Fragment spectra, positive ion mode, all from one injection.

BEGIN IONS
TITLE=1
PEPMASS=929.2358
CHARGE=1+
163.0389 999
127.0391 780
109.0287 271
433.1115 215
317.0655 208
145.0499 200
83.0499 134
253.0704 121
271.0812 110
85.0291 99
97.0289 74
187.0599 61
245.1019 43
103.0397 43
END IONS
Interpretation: Best ion formula, uncertain: C43H45O23+. It comes off at 5.1 min.
Peak formulas, by exact mass: 83.0499 C5H7O+ | 85.0291 C4H5O2+ | 97.0289 C5H5O2+ | 103.0397 C4H7O3+ | 109.0287 C6H5O2+ | 127.0391 C6H7O3+ | 145.0499 C6H9O4+ | 163.0389 C9H7O3+ | 187.0599 C8H11O5+ | 245.1019 C11H17O6+ | 253.0704 C12H13O6+ | 271.0812 C12H15O7+ | 317.0655 C16H13O7+

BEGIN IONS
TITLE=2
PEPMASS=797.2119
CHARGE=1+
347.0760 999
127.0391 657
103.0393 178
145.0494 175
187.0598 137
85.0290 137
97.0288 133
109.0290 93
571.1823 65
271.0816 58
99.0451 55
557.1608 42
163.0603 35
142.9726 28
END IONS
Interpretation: Ion C35H41O21+, likely [M+H]+ of C35H40O21; structure open. It comes off at 5.2 min.
Peak formulas, by exact mass: 85.0290 C4H5O2+ | 97.0288 C5H5O2+ | 99.0451 C5H7O2+ | 103.0393 C4H7O3+ | 109.0290 C6H5O2+ | 127.0391 C6H7O3+ | 145.0494 C6H9O4+ | 187.0598 C8H11O5+ | 271.0816 C12H15O7+ | 347.0760 C17H15O8+ | 571.1823 C29H31O12+

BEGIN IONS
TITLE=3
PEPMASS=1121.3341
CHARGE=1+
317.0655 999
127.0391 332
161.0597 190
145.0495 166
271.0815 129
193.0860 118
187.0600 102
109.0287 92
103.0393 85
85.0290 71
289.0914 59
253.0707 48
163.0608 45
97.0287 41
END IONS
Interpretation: Low-mass fragments fit 145.0495 C6H9O4+, 127.0391 C6H7O3+, 109.0287 C6H5O2+, 103.0393 C4H7O3+, 85.0290 C4H5O2+. It comes off at 5.3 min.

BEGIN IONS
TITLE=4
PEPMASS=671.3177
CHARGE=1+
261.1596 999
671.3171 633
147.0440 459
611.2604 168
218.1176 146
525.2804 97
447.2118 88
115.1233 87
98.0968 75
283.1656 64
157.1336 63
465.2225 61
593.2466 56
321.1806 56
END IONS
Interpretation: Best ion formula, uncertain: C35H47N2O11+. Another ion of the same compound would help confirm this. It comes off at 4.9 min.
Peak formulas, by exact mass: 98.0968 C6H12N+ | 115.1233 C6H15N2+ | 147.0440 C9H7O2+ | 157.1336 C8H17N2O+ | 218.1176 C13H16NO2+ | 261.1596 C15H21N2O2+ | 283.1656 C14H23N2O4+ | 321.1806 C17H25N2O4+ | 447.2118 C23H31N2O7+ | 465.2225 C23H33N2O8+ | 525.2804 C26H41N2O9+ loss of C9H6O2 | 611.2604 C32H39N2O10+ loss of C3H8O | 671.3171 C35H47N2O11+ precursor

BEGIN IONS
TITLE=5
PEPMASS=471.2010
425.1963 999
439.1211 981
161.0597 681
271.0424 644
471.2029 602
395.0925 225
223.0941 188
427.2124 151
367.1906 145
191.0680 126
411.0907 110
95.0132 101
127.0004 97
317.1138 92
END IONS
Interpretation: [M+H]+ of C26H30O8; best candidate, uncertain: Limonin, CC1(C)OC2CC(=O)OCC23C1CC(=O)C1(C)C3CCC2(C)C(c3ccoc3)OC(=O)C3OC321. It comes off at 5.0 min.

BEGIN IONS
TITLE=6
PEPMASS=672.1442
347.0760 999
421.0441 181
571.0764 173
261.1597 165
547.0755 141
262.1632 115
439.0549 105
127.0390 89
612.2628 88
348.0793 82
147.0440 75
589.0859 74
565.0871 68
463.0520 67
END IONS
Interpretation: Tentative formulas, best first: C31H27N3NaO13+ (84% of fragment height). Low-mass fragments fit 127.0390 C6H7O3+. It comes off at 4.9 min.

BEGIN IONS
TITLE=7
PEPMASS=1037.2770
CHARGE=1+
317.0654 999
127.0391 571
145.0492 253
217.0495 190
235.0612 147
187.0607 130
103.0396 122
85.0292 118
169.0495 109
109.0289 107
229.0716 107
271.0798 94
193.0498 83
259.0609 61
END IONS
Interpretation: Low-mass fragments fit 127.0391 C6H7O3+, 109.0289 C6H5O2+, 103.0396 C4H7O3+. It comes off at 5.1 min.

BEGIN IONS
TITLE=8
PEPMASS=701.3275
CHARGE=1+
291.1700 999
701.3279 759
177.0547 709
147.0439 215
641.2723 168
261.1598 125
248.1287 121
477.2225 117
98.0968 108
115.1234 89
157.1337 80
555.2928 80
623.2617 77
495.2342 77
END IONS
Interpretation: Tentative formulas, best first: C36H49N2O12+ (100% of fragment height). Low-mass fragments fit 157.1337 C8H17N2O+, 115.1234 C6H15N2+, 98.0968 C6H12N+. It comes off at 4.9 min.

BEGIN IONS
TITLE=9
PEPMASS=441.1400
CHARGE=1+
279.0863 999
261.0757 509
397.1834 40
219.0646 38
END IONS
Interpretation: Best ion formula, uncertain: C20H25O11+. It comes off at 5.0 min.
Peak formulas, by exact mass: 261.0757 C14H13O5+ loss of C6H12O6 | 279.0863 C14H15O6+ loss of C6H10O5

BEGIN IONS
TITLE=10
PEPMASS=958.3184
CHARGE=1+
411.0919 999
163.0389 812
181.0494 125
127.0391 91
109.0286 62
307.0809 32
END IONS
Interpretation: Ion C42H56NO24+, likely [2M+NH4]+ of C21H26O12; structure open. Another ion of the same compound would help confirm this. It comes off at 4.8 min.
Peak formulas, by exact mass: 109.0286 C6H5O2+ | 127.0391 C6H7O3+ | 163.0389 C9H7O3+ | 181.0494 C9H9O4+ | 411.0919 C18H19O11+

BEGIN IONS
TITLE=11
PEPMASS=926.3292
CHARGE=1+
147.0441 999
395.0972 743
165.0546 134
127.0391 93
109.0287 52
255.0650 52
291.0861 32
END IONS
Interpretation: Ion C42H56NO22+, likely [M+NH4]+ of C42H52O22; structure open. It comes off at 5.2 min.
Peak formulas, by exact mass: 109.0287 C6H5O2+ | 127.0391 C6H7O3+ | 147.0441 C9H7O2+ | 165.0546 C9H9O3+ | 255.0650 C15H11O4+ | 395.0972 C18H19O10+

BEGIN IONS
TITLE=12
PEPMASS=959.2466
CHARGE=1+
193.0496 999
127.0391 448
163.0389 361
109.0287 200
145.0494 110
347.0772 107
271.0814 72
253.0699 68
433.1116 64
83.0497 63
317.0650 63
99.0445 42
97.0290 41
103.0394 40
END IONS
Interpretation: Best ion formula, uncertain: C44H47O24+. It comes off at 5.1 min.
Peak formulas, by exact mass: 83.0497 C5H7O+ | 97.0290 C5H5O2+ | 99.0445 C5H7O2+ | 109.0287 C6H5O2+ | 127.0391 C6H7O3+ | 145.0494 C6H9O4+ | 163.0389 C9H7O3+ | 193.0496 C10H9O4+ | 271.0814 C12H15O7+ | 317.0650 C16H13O7+ | 347.0772 C17H15O8+

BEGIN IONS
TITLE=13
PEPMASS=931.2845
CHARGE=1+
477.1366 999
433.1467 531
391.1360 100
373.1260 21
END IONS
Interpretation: Best ion formula, uncertain: C44H51O22+. A better scan would help confirm this. It comes off at 5.1 min.

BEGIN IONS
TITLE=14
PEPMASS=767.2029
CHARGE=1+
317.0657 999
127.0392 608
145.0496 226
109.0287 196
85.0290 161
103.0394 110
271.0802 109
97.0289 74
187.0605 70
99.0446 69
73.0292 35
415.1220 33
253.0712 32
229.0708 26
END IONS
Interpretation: Ion C34H39O20+, likely [M+H]+ of C34H38O20; structure open. It comes off at 4.8 min.
Peak formulas, by exact mass: 85.0290 C4H5O2+ | 97.0289 C5H5O2+ | 99.0446 C5H7O2+ | 103.0394 C4H7O3+ | 109.0287 C6H5O2+ | 127.0392 C6H7O3+ | 145.0496 C6H9O4+ | 187.0605 C8H11O5+ | 317.0657 C16H13O7+
Chance of each structure for C34H38O20 [M+H]+: COc1cc(-c2oc3cc(O)cc(O)c3c(=O)c2OC2OC(COC(=O)CC(C)(O)CC(=O)O)C(O)C(O)C2OC2OC(C)C(=O)C(O)C2O)ccc1O (in silico) (0.11) | something else (0.89)

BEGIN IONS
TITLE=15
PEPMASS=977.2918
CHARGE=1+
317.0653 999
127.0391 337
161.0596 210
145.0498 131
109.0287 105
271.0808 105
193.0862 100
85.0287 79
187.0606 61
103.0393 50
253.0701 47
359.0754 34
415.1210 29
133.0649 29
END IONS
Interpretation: Low-mass fragments fit 145.0498 C6H9O4+, 127.0391 C6H7O3+, 109.0287 C6H5O2+, 85.0287 C4H5O2+. It comes off at 5.0 min.

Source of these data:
Sample origin: Citrus limonia
Instrument: Orbitrap Fusion
Run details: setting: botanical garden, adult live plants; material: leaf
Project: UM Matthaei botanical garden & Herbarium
